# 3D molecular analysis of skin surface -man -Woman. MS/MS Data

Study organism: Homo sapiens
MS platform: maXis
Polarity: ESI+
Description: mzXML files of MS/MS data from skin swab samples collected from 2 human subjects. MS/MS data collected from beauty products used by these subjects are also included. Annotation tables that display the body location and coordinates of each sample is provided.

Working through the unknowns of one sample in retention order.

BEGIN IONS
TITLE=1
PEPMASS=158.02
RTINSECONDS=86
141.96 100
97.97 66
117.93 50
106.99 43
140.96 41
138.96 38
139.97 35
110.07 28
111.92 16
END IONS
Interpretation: Reads as inorganic or metal-containing ion.

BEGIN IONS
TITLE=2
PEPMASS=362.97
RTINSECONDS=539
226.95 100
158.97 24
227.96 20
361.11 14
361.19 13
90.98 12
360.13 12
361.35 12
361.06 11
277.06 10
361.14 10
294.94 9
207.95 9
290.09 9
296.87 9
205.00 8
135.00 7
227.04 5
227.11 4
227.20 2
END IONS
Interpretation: Reads as inorganic or metal-containing ion. This scan alone may not settle the call.

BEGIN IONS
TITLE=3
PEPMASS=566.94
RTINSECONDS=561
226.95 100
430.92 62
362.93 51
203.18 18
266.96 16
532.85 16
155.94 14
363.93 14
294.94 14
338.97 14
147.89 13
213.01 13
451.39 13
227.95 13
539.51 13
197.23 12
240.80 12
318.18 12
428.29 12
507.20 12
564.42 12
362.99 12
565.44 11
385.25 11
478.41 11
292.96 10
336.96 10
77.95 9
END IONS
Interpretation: Reads as inorganic or metal-containing ion.

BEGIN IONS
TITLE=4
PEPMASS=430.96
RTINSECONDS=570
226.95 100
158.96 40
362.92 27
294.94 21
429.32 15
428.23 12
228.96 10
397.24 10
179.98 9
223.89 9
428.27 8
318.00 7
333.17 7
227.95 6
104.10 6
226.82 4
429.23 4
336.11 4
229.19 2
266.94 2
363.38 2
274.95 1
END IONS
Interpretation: Reads as inorganic or metal-containing ion.

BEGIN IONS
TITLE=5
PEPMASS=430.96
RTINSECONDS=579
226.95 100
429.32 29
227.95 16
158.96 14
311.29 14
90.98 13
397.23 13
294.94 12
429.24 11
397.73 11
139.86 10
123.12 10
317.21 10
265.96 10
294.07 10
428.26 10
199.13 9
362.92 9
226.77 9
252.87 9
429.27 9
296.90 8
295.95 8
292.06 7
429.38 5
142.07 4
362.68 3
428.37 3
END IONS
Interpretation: Reads as inorganic or metal-containing ion. This scan alone may not settle the call.

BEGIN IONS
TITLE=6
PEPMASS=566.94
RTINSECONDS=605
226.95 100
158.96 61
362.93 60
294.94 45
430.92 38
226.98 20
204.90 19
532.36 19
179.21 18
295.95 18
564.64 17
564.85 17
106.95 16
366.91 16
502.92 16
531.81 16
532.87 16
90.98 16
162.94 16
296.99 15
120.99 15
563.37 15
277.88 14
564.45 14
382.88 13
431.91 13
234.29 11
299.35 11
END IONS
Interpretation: Reads as inorganic or metal-containing ion.
